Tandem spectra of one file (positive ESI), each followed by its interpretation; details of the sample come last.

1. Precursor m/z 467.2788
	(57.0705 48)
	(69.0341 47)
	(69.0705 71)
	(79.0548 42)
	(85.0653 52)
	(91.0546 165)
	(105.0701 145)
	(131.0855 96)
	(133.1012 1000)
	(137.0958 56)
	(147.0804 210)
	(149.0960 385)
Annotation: The ion is C29H39O5+. Eluted at 6.1 min.
Possible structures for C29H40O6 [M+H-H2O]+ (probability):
CCCc1ccc(C2OC(C(O)CO)C3OC(c4ccc(CCC)cc4)OC(CCC)C3O2)cc1 30%
none of these 70%
Peaks:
57.0705 C4H9+
69.0341 C4H5O+
69.0705 C5H9+
79.0548 C6H7+
85.0653 C5H9O+
91.0546 C7H7+
105.0701 C8H9+
131.0855 C10H11+
133.1012 C10H13+
137.0958 C9H13O+
147.0804 C10H11O+
149.0960 C10H13O+

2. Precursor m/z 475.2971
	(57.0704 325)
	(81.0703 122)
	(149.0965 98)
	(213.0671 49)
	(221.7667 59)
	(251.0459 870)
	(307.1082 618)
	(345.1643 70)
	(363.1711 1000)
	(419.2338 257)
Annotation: The ion is C28H44O4P+. Eluted at 6.1 min.

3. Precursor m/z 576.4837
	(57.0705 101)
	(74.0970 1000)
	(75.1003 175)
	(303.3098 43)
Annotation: By mass alone: 74.0970 C4H12N+. Candidate ion formulas, none certain: C32H66NO7+ (score 0.33, explains 45%). Eluted at 6.1 min.

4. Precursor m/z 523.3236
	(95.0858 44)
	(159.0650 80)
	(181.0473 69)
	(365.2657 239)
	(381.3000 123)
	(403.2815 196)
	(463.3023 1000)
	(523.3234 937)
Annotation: The ion is C27H48NaO8+. Eluted at 6.1 min.

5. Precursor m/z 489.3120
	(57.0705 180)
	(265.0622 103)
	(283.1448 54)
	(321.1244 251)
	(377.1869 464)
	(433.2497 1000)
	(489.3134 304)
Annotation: C29H46O4P+; most likely C29H45O4P as [M+H]+. No structure assigned. Eluted at 6.2 min.
Possible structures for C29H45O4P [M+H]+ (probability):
bis(2,4-ditert-butylphenyl) methyl phosphate, COP(=O)(Oc1ccc(C(C)(C)C)cc1C(C)(C)C)Oc1ccc(C(C)(C)C)cc1C(C)(C)C 25%
COP(O)Oc1c(-c2cc(C(C)(C)C)cc(C(C)(C)C)c2O)cc(C(C)(C)C)cc1C(C)(C)C 4%
none of these 71%
Peaks:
57.0705 C4H9+
265.0622 C13H14O4P+
433.2497 C25H38O4P+ (C4H8 lost)
489.3134 C29H46O4P+ (precursor)

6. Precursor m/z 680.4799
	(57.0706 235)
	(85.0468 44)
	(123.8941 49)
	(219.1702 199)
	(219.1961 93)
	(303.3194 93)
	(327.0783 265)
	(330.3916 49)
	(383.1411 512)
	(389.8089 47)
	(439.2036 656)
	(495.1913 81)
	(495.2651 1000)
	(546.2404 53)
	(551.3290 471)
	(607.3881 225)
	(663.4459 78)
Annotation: The ion is C42H67NO4P+. Likely class: Organic phosphoric acids and derivatives. Eluted at 6.2 min.
Peaks:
57.0706 C4H9+
327.0783 C18H16O4P+
383.1411 C22H24O4P+
439.2036 C26H32O4P+
551.3290 C34H48O4P+ (C8H19N lost)

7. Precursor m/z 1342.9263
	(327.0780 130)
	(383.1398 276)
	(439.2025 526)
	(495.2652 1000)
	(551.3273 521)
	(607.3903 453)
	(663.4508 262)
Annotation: Likely Tris(2,4-di-tert-butylphenyl)phosphate, CC(C)(C)c1ccc(OP(=O)(Oc2ccc(C(C)(C)C)cc2C(C)(C)C)Oc2ccc(C(C)(C)C)cc2C(C)(C)C)c(C(C)(C)C)c1 (C42H63O4P, [2M+NH4]+). Likely class: Organic phosphoric acids and derivatives. This ion alone may not settle the call. Eluted at 6.2 min.
Peaks:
327.0780 C18H16O4P+
383.1398 C15H29O7P2+
439.2025 C19H37O7P2+
495.2652 C23H45O7P2+

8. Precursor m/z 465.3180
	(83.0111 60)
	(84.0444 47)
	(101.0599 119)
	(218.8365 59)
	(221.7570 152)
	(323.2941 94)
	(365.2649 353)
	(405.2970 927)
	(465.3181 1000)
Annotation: C25H46NaO6+; most likely C25H46O6 as [M+Na]+. No structure assigned. Eluted at 6.2 min.

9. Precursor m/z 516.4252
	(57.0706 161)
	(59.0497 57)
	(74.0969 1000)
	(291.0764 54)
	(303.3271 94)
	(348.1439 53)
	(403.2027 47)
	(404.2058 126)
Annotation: By mass alone: 74.0969 C4H12N+, 59.0497 C3H7O+. Candidate ion formulas, none certain: C29H58NO6+ (score 0.18, explains 26%). Eluted at 6.2 min.

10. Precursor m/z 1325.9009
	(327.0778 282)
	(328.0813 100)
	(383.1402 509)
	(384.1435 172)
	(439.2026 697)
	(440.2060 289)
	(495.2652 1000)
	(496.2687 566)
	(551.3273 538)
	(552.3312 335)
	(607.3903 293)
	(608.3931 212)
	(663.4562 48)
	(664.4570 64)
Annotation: Tentatively Tris(2,4-di-tert-butylphenyl)phosphate, CC(C)(C)c1ccc(OP(=O)(Oc2ccc(C(C)(C)C)cc2C(C)(C)C)Oc2ccc(C(C)(C)C)cc2C(C)(C)C)c(C(C)(C)C)c1 or a related isomer (C42H63O4P, [2M+H]+). This ion alone may not settle the call. Eluted at 6.2 min.
Peaks:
327.0778 C18H16O4P+
383.1402 C22H24O4P+
439.2026 C19H37O7P2+

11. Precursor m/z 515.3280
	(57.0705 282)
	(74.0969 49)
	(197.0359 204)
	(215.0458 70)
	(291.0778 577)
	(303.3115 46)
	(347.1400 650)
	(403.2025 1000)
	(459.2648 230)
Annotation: C31H48O4P+; most likely C31H47O4P as [M+H]+. No structure assigned. Eluted at 6.3 min.

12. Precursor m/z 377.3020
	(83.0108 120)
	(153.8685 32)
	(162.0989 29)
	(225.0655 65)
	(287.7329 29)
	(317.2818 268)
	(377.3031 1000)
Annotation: Ion formula probably C22H42NaO3+. This scan alone may not settle the call. Eluted at 6.3 min.
Peaks:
83.0108 C2H4NaO2+
317.2818 C20H38NaO+ (C2H4O2 lost)
377.3031 C22H42NaO3+ (precursor)

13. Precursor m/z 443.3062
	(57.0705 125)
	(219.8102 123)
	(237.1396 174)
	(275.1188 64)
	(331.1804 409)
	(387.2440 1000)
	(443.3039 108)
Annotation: Mass differences fit C4H8 to 387.2440. Candidate ion formulas, none certain: C30H39N2O+ (score 0.16, explains 72%). Eluted at 6.3 min.

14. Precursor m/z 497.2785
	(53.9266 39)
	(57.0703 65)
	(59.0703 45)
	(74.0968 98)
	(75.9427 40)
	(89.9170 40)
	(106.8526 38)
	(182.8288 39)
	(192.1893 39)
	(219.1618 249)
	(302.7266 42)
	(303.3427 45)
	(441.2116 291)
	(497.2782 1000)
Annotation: The ion is C28H43NaO4P+. This ion alone may not settle the call. Eluted at 6.3 min.

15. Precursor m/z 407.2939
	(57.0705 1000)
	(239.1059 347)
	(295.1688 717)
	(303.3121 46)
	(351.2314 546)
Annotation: Ion formula probably C28H39O2+. Eluted at 6.3 min.
Possible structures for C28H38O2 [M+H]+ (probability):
CC(C)(C)c1cc2c(c(-c3c(O)c(C(C)(C)C)cc4c3CCCC4)c1O)CCCC2 26%
CC(C)=CC1=CC(=C2C=C(C(C)(C)C)C(=O)C(C(C)(C)C)=C2)C=C(C(C)(C)C)C1=O 5%
CC(C)C1=CC(=C=C2C=C(C(C)(C)C)C(=O)C(C(C)(C)C)=C2)C=C(C(C)(C)C)C1=O (in silico) 3%
none of these 66%
Peaks:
57.0705 C4H9+
295.1688 C20H23O2+ (C8H16 lost)
351.2314 C24H31O2+ (C4H8 lost)

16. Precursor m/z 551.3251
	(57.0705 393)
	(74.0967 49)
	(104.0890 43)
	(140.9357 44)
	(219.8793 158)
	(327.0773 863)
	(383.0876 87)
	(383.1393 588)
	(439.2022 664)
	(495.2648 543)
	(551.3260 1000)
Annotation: Mass differences fit C4H8 to 495.2648. By mass alone: 74.0967 C4H12N+. Eluted at 6.3 min.

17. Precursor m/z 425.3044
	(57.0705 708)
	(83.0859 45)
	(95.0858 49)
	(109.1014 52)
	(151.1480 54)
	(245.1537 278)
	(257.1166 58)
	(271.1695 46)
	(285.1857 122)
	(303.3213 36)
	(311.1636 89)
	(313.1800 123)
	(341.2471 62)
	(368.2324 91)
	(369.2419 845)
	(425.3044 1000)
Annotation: The ion is C28H41O3+. Eluted at 6.3 min.
Peaks:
57.0705 C4H9+
83.0859 C6H11+
95.0858 C7H11+
109.1014 C8H13+
151.1480 C11H19+
245.1537 C16H21O2+ (C12H20O lost)
271.1695 C18H23O2+ (C10H18O lost)
285.1857 C19H25O2+ (C9H16O lost)
313.1800 C20H25O3+ (C8H16 lost)
341.2471 C23H33O2+ (C5H8O lost)
425.3044 C28H41O3+ (precursor)

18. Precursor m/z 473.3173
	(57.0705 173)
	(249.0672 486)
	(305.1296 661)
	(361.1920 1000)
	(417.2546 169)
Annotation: C29H46O3P+; most likely C29H45O3P as [M+H]+. No structure assigned. Likely class: Benzene and substituted derivatives. Eluted at 6.3 min.
Possible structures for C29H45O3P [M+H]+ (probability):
CC(C)(C)c1ccc(OP(C)(=O)Oc2ccc(C(C)(C)C)cc2C(C)(C)C)c(C(C)(C)C)c1 25%
bis(2,4-ditert-butylphenyl) methyl phosphite, COP(Oc1ccc(C(C)(C)C)cc1C(C)(C)C)Oc1ccc(C(C)(C)C)cc1C(C)(C)C 14%
Cc1cc(C(C)(C)C)c(OP(O)Oc2ccc(C(C)(C)C)cc2C(C)(C)C)c(C(C)(C)C)c1 11%
none of these 50%
Peaks:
57.0705 C4H9+
249.0672 C13H14O3P+
305.1296 C17H22O3P+ (C12H24 lost)

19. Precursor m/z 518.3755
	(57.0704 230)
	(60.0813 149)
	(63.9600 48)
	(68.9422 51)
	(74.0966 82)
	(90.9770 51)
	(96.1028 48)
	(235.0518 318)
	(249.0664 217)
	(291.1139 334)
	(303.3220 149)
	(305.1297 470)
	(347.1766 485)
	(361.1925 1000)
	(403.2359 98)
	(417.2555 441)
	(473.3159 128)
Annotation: Ion formula probably C31H53NO3P+. This ion alone may not settle the call. Eluted at 6.3 min.
Peaks:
57.0704 C4H9+
235.0518 C12H12O3P+
305.1297 C17H22O3P+
347.1766 C20H28O3P+ (C11H25N lost)
361.1925 C21H30O3P+ (C10H23N lost)
417.2555 C25H38O3P+ (C6H15N lost)

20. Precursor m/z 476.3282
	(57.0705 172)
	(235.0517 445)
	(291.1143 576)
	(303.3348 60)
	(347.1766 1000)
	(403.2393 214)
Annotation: [M+NH4]+ of C28H43O3P; best candidate, uncertain: bis(2,4-ditert-butylphenyl) hydrogen phosphite, CC(C)(C)c1ccc(OP(O)Oc2ccc(C(C)(C)C)cc2C(C)(C)C)c(C(C)(C)C)c1. Likely class: Benzene and substituted derivatives. Eluted at 6.4 min.
Possible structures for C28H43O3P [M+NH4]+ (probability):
bis(2,4-ditert-butylphenyl) hydrogen phosphite, CC(C)(C)c1ccc(OP(O)Oc2ccc(C(C)(C)C)cc2C(C)(C)C)c(C(C)(C)C)c1 57%
none of these 43%
Peaks:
57.0705 C4H9+
235.0517 C12H12O3P+
291.1143 C16H20O3P+ (C12H27N lost)
347.1766 C20H28O3P+ (C8H19N lost)
403.2393 C24H36O3P+ (C4H11N lost)

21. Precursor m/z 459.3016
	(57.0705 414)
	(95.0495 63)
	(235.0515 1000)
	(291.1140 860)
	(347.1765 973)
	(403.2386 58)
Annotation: C28H44O3P+; most likely C28H43O3P as [M+H]+. No structure assigned. Likely class: Benzene and substituted derivatives. Eluted at 6.4 min.
Possible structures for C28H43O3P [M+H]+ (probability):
bis(2,4-ditert-butylphenyl) hydrogen phosphite, CC(C)(C)c1ccc(OP(O)Oc2ccc(C(C)(C)C)cc2C(C)(C)C)c(C(C)(C)C)c1 49%
bis(3,5-ditert-butylphenyl) hydrogen phosphite, CC(C)(C)c1cc(OP(O)Oc2cc(C(C)(C)C)cc(C(C)(C)C)c2)cc(C(C)(C)C)c1 3%
bis(3,4-ditert-butylphenyl) hydrogen phosphite, CC(C)(C)c1ccc(OP(O)Oc2ccc(C(C)(C)C)c(C(C)(C)C)c2)cc1C(C)(C)C 3%
none of these 45%
Peaks:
57.0705 C4H9+
235.0515 C12H12O3P+
291.1140 C16H20O3P+ (C12H24 lost)

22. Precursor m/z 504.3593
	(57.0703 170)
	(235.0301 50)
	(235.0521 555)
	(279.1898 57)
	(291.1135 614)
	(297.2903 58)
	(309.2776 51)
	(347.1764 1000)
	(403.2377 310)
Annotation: The ion is C30H51NO3P+. This ion alone may not settle the call. Eluted at 6.4 min.

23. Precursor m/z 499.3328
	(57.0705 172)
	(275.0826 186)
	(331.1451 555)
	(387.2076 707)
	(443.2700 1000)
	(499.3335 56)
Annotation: Ion formula probably C31H48O3P+. Eluted at 6.4 min.

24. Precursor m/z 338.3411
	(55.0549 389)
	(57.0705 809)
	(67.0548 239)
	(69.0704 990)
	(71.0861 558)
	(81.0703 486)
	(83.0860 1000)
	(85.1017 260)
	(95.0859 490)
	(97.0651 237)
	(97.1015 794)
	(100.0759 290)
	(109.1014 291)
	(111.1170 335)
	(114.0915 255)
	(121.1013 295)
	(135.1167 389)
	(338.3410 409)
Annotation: C22H44NO+; most likely C22H43NO as [M+H]+. No structure assigned. Likely class: Fatty Acyls. Eluted at 6.4 min.
Peaks:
55.0549 C4H7+
57.0705 C4H9+
67.0548 C5H7+
69.0704 C5H9+
71.0861 C5H11+
81.0703 C6H9+
83.0860 C6H11+
85.1017 C6H13+
95.0859 C7H11+
97.0651 C6H9O+
97.1015 C7H13+
100.0759 C5H10NO+
109.1014 C8H13+
111.1170 C8H15+
114.0915 C6H12NO+
121.1013 C9H13+
135.1167 C10H15+
338.3410 C22H44NO+ (precursor)

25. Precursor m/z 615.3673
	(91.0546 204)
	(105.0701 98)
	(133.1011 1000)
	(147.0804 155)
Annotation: Candidate ion formulas, none certain: C39H51O6+ (score 0.79, explains 89%). If right, neutral C39H50O6, [M+H]+. If C39H51O6+: fragments: 147.0804 C10H11O+, 133.1011 C10H13+, 105.0701 C8H9+, 91.0546 C7H7+. Eluted at 6.4 min.

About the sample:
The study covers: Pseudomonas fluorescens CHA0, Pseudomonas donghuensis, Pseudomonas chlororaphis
Mass spectrometer: Q Exactive HF
Preparation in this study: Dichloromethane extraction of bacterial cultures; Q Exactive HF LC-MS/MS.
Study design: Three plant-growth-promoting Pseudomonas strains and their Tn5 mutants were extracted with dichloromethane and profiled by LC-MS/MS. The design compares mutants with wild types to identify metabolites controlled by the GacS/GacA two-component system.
Run details: extract: dichloromethane
Dataset: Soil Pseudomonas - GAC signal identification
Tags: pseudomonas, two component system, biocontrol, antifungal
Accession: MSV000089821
